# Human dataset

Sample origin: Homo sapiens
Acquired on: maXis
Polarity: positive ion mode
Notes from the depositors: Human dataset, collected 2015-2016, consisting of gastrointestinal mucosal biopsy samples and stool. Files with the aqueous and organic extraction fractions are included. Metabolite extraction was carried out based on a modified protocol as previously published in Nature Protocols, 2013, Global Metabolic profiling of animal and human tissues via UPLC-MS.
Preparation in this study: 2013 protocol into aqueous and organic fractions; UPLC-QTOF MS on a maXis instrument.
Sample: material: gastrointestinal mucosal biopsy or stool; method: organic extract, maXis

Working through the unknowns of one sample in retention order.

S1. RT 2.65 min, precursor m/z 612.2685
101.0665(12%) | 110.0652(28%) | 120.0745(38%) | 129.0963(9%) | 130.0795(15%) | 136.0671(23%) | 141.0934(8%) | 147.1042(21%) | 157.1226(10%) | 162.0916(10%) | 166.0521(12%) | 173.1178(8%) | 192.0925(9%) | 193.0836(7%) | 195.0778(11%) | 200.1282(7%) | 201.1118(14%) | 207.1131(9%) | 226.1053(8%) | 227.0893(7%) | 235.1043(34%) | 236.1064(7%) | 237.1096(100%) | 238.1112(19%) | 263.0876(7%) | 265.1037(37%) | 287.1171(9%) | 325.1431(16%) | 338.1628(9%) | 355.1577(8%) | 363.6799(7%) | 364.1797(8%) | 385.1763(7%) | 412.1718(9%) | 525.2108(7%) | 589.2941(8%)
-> By mass alone: 173.1178 C9H17O3+, 157.1226 C9H17O2+.

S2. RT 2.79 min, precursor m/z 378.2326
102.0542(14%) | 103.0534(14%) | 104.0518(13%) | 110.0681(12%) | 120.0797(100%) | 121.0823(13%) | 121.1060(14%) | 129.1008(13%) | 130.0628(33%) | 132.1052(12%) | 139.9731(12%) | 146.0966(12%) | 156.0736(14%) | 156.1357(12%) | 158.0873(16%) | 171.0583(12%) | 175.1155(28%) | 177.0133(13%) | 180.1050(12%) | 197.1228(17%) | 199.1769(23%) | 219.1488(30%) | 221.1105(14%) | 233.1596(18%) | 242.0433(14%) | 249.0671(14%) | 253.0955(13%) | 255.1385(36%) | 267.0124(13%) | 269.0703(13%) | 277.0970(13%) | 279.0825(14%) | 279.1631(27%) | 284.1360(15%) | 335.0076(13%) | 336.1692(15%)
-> By mass alone: 146.0966 C10H12N+, 102.0542 C4H8NO2+.

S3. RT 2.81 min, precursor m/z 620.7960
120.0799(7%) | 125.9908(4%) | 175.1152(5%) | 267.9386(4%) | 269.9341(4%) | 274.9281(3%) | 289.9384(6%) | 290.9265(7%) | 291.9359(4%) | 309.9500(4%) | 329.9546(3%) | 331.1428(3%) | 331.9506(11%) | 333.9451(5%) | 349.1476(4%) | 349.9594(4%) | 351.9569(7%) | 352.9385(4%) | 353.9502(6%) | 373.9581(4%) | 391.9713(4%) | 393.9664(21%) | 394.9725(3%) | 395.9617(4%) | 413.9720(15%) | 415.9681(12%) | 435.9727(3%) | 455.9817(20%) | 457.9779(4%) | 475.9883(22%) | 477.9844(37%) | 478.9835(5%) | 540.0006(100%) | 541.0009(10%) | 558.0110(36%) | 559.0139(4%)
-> Likely inorganic or metal-containing ion. Confidence 0.80.
